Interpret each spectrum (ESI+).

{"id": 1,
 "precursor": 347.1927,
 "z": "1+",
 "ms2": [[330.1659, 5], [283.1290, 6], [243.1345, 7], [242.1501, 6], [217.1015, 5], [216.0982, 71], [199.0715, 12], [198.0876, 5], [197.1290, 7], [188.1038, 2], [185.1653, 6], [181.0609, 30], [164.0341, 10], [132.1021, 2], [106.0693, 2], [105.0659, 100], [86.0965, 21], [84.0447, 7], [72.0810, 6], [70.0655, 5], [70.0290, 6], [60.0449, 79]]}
[M+H]+ of C14H26N4O6; a weak lead is Ser-Gln-Ile, CCC(C)C(NC(=O)C(CCC(N)=O)NC(=O)C(N)CO)C(=O)O or something close to it. Class: Carboxylic acids and derivatives. Retention time: 37 s.
Assigned peaks: 330.1659 = C14H24N3O6+ (NH3 lost); 283.1290 = C13H19N2O5+ (CH8N2O lost); 243.1345 = C11H19N2O4+; 242.1501 = C11H20N3O3+; 216.0982 = C8H14N3O4+; 199.0715 = C8H11N2O4+; 198.0876 = C8H12N3O3+; 197.1290 = C10H17N2O2+; 185.1653 = C10H21N2O+; 181.0609 = C8H9N2O3+; 164.0341 = C8H6NO3+; 105.0659 = C3H9N2O2+; 86.0965 = C5H12N+; 84.0447 = C4H6NO+; 72.0810 = C4H10N+; 70.0655 = C4H8N+; 70.0290 = C3H4NO+; 60.0449 = C2H6NO+
Candidates for C14H26N4O6 [M+H]+, with the chance of each: Ser-Gln-Ile, CCC(C)C(NC(=O)C(CCC(N)=O)NC(=O)C(N)CO)C(=O)O 0.13; Ser-Gln-Leu, CC(C)CC(NC(=O)C(CCC(N)=O)NC(=O)C(N)CO)C(=O)O 0.10; none of these 0.77

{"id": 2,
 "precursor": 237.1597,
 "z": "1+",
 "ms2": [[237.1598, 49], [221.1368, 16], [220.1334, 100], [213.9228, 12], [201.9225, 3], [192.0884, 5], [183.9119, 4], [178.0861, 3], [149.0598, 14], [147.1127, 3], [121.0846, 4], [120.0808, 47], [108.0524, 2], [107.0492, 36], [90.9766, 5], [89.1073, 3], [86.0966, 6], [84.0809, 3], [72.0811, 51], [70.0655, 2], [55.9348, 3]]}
[M+H]+ of C13H20N2O2; best candidate, uncertain: N-(4-aminobutyl)-3-(4-hydroxyphenyl)propanimidic acid, NCCCCNC(=O)CCc1ccc(O)cc1. Retention time: 39 s.
Assigned peaks: 237.1598 = C13H21N2O2+ precursor; 220.1334 = C13H18NO2+ (NH3 lost); 149.0598 = C9H9O2+ (C4H12N2 lost); 120.0808 = C8H10N+; 107.0492 = C7H7O+; 86.0966 = C5H12N+; 72.0811 = C4H10N+
Candidates for C13H20N2O2 [M+H]+, with the chance of each: N-(4-aminobutyl)-3-(4-hydroxyphenyl)propanimidic acid, NCCCCNC(=O)CCc1ccc(O)cc1 0.63; N-(4-aminobutyl)-3-(2-hydroxyphenyl)propanamide, NCCCCNC(=O)CCc1ccccc1O 0.05; none of these 0.32

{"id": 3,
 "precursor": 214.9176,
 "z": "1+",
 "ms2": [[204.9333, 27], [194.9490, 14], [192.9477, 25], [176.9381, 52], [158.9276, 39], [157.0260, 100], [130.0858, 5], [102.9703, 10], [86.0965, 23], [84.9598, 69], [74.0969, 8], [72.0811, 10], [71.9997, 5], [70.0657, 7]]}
Reads as inorganic or metal-containing ion. Retention time: 55 s.

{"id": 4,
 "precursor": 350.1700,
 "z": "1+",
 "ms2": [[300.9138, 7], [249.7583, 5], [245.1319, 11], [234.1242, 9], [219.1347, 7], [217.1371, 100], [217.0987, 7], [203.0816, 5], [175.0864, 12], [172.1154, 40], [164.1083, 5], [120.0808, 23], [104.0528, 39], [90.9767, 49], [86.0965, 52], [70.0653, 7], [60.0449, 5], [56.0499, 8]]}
Tentative composition C15H25N3NaO5+. This ion alone may not settle the call. Some main peaks are unassigned, so the spectrum may be mixed. Retention time: 53 s.

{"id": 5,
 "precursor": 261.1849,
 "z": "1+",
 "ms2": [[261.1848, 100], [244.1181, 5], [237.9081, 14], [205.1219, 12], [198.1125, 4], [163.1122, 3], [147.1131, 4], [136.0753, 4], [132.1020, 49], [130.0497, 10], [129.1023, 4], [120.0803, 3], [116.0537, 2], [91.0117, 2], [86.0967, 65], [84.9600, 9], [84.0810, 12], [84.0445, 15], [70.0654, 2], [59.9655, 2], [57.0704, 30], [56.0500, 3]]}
Mass differences fit C4H8 to 205.1219. Small ions: 86.0967 C5H12N+, 84.0810 C5H10N+, 57.0704 C4H9+. Often a marker: 86.0967 (leucine or isoleucine immonium), 84.0810 (lysine or pipecolate immonium); isomers are possible. Retention time: 67 s.

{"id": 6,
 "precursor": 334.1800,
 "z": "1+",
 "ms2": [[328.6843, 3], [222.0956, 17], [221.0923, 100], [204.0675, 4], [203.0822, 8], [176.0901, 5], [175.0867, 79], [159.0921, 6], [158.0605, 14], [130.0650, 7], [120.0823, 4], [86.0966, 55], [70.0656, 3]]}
Tentative composition C14H28N3O4S+. The call may need more than this one scan. Retention time: 52 s.
Assigned peaks: 175.0867 = C10H11N2O+; 159.0921 = C10H11N2+; 158.0605 = C10H8NO+; 130.0650 = C9H8N+; 86.0966 = C5H12N+
Candidates for C14H27N3O4S [M+H]+, with the chance of each: Ala-Ile-Met, CCC(C)C(NC(=O)C(C)N)C(=O)NC(CCSC)C(=O)O 0.17; Ala-Leu-Met, CSCCC(NC(=O)C(CC(C)C)NC(=O)C(C)N)C(=O)O 0.04; none of these 0.79

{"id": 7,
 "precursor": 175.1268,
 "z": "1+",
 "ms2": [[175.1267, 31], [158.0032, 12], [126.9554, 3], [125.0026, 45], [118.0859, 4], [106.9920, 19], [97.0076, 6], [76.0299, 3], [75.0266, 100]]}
C8H19N2S+; most likely C8H18N2S as [M+H]+. No structure assigned. Retention time: 59 s.
Assigned peaks: 175.1267 = C8H19N2S+ precursor; 75.0266 = C3H7S+
Candidates for C8H18N2S [M+H]+, with the chance of each: N-(2-methylsulfanylethyl)piperidin-4-amine, CSCCNC1CCNCC1 0.39; none of these 0.61

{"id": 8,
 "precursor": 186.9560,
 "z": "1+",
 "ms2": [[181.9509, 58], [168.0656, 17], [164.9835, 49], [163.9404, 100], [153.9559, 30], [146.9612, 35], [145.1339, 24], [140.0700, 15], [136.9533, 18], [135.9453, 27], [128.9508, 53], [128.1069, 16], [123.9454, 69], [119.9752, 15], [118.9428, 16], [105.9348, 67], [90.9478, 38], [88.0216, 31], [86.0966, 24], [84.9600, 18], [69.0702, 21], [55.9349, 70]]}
Reads as inorganic or metal-containing ion. Retention time: 42 s.

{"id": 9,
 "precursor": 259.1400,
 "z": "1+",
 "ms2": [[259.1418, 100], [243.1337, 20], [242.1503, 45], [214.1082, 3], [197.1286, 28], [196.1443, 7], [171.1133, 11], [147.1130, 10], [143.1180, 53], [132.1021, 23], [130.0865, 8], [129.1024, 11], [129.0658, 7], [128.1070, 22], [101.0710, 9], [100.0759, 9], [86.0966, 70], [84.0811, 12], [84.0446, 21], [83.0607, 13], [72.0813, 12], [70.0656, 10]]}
C13H20N2NaO2+; most likely C13H20N2O2 as [M+Na]+. No structure assigned. This ion alone may not settle the call. Retention time: 36 s.
Assigned peaks: 259.1418 = C13H20N2NaO2+ precursor; 147.1130 = C6H15N2O2+; 143.1180 = C7H15N2O+; 132.1021 = C6H14NO2+; 130.0865 = C6H12NO2+; 129.1024 = C6H13N2O+; 129.0658 = C5H9N2O2+; 128.1070 = C7H14NO+; 101.0710 = C4H9N2O+; 100.0759 = C5H10NO+; 86.0966 = C5H12N+; 84.0811 = C5H10N+; 84.0446 = C4H6NO+; 83.0607 = C4H7N2+; 72.0813 = C4H10N+; 70.0656 = C4H8N+

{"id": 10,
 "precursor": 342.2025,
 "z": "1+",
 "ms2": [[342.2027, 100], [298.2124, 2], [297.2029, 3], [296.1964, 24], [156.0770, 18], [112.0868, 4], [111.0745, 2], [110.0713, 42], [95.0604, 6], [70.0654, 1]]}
C16H28N3O5+; most likely C16H27N3O5 as [M+H]+. No structure assigned. Class: Carboxylic acids and derivatives. Retention time: 47 s.
Assigned peaks: 342.2027 = C16H28N3O5+ precursor; 298.2124 = C15H28N3O3+ (CO2 lost); 296.1964 = C15H26N3O3+ (CH2O2 lost); 156.0770 = C6H10N3O2+; 112.0868 = C5H10N3+; 110.0713 = C5H8N3+; 95.0604 = C5H7N2+
Candidates for C16H27N3O5 [M+H]+, with the chance of each: O=C(CC(O)CCCCCCCO)NC(Cc1cnc[nH]1)C(=O)O (in silico) 0.16; none of these 0.84

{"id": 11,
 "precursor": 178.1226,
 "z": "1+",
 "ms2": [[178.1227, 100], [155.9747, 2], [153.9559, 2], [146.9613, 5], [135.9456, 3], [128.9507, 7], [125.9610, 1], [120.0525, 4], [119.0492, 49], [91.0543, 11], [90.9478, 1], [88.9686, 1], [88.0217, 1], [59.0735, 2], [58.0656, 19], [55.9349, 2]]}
[M]+ of C11H16NO; a weak lead is trimethyl(phenacyl)azanium, C[N+](C)(C)CC(=O)c1ccccc1 or something close to it. Retention time: 48 s.
Assigned peaks: 178.1227 = C11H16NO+ precursor; 119.0492 = C8H7O+ (C3H9N lost); 91.0543 = C7H7+ (C4H9NO lost); 58.0656 = C3H8N+
Candidates for C11H16NO [M]+, with the chance of each: trimethyl(phenacyl)azanium, C[N+](C)(C)CC(=O)c1ccccc1 0.22; none of these 0.78

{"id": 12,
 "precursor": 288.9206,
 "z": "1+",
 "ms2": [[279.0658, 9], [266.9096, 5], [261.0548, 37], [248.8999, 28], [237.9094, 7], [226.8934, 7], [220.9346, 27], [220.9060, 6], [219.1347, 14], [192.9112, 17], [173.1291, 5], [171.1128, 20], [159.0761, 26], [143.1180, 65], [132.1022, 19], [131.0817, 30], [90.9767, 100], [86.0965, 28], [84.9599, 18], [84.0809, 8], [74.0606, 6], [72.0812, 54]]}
Reads as inorganic or metal-containing ion. This scan alone may not settle the call. Retention time: 53 s.

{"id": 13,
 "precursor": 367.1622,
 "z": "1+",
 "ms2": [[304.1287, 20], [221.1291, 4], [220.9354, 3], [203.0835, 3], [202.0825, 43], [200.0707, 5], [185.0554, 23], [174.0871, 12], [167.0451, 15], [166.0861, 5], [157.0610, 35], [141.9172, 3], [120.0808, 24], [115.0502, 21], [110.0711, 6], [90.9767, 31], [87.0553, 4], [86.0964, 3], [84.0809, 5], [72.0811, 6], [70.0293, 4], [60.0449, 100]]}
[M+H]+ of C16H22N4O6; a weak lead is Ser-Asn-Phe, NC(=O)CC(NC(=O)C(N)CO)C(=O)NC(Cc1ccccc1)C(=O)O or something close to it. Class: Polypeptides. Retention time: 50 s.
Assigned peaks: 304.1287 = C15H18N3O4+ (CH5NO2 lost); 221.1291 = C12H17N2O2+; 202.0825 = C7H12N3O4+; 200.0707 = C12H10NO2+; 185.0554 = C7H9N2O4+; 174.0871 = C6H12N3O3+; 167.0451 = C7H7N2O3+; 166.0861 = C9H12NO2+; 157.0610 = C6H9N2O3+; 120.0808 = C8H10N+; 115.0502 = C4H7N2O2+; 110.0711 = C5H8N3+; 87.0553 = C3H7N2O+; 84.0809 = C5H10N+; 72.0811 = C4H10N+; 70.0293 = C3H4NO+; 60.0449 = C2H6NO+
Candidates for C16H22N4O6 [M+H]+, with the chance of each: Ser-Asn-Phe, NC(=O)CC(NC(=O)C(N)CO)C(=O)NC(Cc1ccccc1)C(=O)O 0.56; none of these 0.44

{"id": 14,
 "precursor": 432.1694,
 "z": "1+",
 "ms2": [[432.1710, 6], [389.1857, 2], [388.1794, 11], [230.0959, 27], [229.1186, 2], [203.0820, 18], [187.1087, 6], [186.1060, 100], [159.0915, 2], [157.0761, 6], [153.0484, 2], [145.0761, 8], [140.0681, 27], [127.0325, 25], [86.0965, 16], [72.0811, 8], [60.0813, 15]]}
Mass differences fit CO2 to 388.1794. Small ions: 86.0965 C5H12N+, 72.0811 C4H10N+, 60.0813 C3H10N+. Often a marker: 86.0965 (leucine or isoleucine immonium); isomers are possible. Retention time: 35 s.

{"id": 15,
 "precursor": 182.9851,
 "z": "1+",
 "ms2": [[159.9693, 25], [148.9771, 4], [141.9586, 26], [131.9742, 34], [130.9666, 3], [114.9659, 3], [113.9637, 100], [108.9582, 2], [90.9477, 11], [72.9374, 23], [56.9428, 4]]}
Reads as inorganic or metal-containing ion. Retention time: 41 s.

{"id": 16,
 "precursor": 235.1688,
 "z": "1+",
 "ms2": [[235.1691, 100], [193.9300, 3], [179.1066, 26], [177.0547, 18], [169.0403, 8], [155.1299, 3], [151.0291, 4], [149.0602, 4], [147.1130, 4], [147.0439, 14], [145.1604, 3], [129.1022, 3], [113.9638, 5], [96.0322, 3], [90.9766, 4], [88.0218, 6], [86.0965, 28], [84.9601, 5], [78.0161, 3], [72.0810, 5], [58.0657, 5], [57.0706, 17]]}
Mass differences fit C4H8 to 179.1066. Small ions: 86.0965 C5H12N+, 72.0810 C4H10N+, 58.0657 C3H8N+, 57.0706 C4H9+. Often a marker: 86.0965 (leucine or isoleucine immonium); isomers are possible. Retention time: 65 s.

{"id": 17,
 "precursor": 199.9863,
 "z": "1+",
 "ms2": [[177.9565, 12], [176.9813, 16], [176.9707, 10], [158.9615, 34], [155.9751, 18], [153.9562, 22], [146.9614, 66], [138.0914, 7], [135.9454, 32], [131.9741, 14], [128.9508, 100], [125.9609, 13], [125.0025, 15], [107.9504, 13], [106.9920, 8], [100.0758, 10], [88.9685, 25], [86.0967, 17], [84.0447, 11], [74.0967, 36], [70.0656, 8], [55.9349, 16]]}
Reads as inorganic or metal-containing ion. Retention time: 45 s.

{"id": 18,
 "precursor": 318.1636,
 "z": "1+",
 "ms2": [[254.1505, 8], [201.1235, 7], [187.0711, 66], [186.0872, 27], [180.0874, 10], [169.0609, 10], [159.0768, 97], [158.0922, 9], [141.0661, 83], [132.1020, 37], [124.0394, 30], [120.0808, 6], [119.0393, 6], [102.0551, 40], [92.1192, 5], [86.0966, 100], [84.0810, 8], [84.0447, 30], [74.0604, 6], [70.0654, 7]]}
[M+H]+ of C13H23N3O6; a weak lead is Gly-Glu-Leu, CC(C)CC(NC(=O)C(CCC(=O)O)NC(=O)CN)C(=O)O or something close to it. Class: Carboxylic acids and derivatives. Retention time: 43 s.
Assigned peaks: 254.1505 = C12H20N3O3+ (CH2O2 + H2O lost); 201.1235 = C9H17N2O3+; 187.0711 = C7H11N2O4+; 186.0872 = C7H12N3O3+; 180.0874 = C6H14NO5+; 169.0609 = C7H9N2O3+; 159.0768 = C6H11N2O3+; 158.0922 = C6H12N3O2+; 141.0661 = C6H9N2O2+; 132.1020 = C6H14NO2+; 124.0394 = C6H6NO2+; 120.0808 = C8H10N+; 102.0551 = C4H8NO2+; 86.0966 = C5H12N+; 84.0810 = C5H10N+; 84.0447 = C4H6NO+; 74.0604 = C3H8NO+; 70.0654 = C4H8N+
Candidates for C13H23N3O6 [M+H]+, with the chance of each: Gly-Glu-Leu, CC(C)CC(NC(=O)C(CCC(=O)O)NC(=O)CN)C(=O)O 0.33; Gly-Glu-Ile, CCC(C)C(NC(=O)C(CCC(=O)O)NC(=O)CN)C(=O)O 0.09; none of these 0.58

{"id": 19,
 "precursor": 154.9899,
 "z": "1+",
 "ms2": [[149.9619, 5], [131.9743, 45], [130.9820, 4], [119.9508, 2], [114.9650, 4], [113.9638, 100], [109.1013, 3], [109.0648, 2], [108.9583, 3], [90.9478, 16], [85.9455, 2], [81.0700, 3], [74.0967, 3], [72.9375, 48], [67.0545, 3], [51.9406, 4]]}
Reads as inorganic or metal-containing ion. Retention time: 46 s.

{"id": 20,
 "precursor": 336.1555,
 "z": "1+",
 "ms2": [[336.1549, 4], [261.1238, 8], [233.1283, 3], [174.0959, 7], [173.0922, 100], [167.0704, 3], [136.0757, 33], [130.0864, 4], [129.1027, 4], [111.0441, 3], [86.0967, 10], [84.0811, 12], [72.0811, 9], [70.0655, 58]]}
Likely Tyr-Pro-Gly, NC(Cc1ccc(O)cc1)C(=O)N1CCCC1C(=O)NCC(=O)O or a close isomer (C16H21N3O5, [M+H]+). Class: Carboxylic acids and derivatives. Retention time: 35 s.
Assigned peaks: 336.1549 = C16H22N3O5+ precursor; 261.1238 = C14H17N2O3+ (C2H5NO2 lost); 173.0922 = C7H13N2O3+; 136.0757 = C8H10NO+; 86.0967 = C5H12N+; 84.0811 = C5H10N+; 72.0811 = C4H10N+; 70.0655 = C4H8N+
Candidates for C16H21N3O5 [M+H]+, with the chance of each: Tyr-Pro-Gly, NC(Cc1ccc(O)cc1)C(=O)N1CCCC1C(=O)NCC(=O)O 0.71; none of these 0.29

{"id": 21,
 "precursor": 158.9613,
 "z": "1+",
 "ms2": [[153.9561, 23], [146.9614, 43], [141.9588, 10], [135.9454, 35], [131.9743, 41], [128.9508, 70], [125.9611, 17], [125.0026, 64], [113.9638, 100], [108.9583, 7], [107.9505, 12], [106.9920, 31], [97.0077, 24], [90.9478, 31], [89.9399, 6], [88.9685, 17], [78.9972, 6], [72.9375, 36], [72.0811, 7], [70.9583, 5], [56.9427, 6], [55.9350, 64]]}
Reads as inorganic or metal-containing ion. Retention time: 59 s.

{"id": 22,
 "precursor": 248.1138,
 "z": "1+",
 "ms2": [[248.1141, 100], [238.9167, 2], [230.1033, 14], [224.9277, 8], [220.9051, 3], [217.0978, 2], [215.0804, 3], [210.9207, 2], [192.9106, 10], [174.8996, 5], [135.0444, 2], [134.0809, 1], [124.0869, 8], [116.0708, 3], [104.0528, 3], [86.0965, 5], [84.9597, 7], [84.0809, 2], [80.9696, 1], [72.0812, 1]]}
Tentative composition C11H14N5O2+. This scan alone may not settle the call. Retention time: 46 s.

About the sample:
Organism or sample type: Mus musculus
MS platform: Q Exactive
Preparation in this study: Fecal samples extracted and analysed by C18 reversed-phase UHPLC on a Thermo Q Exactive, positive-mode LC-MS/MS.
Latitude and longitude as deposited: 42.06 N, 87.67 W
Method: C18 RP UHPLC, Q Exactive, positive mode
Medium: high-fat diet
Material: feces
Treatment: sleep disruption
Strain: C57BL/6N
Time: before sleep disruption
Data set: ONR MouseStudy
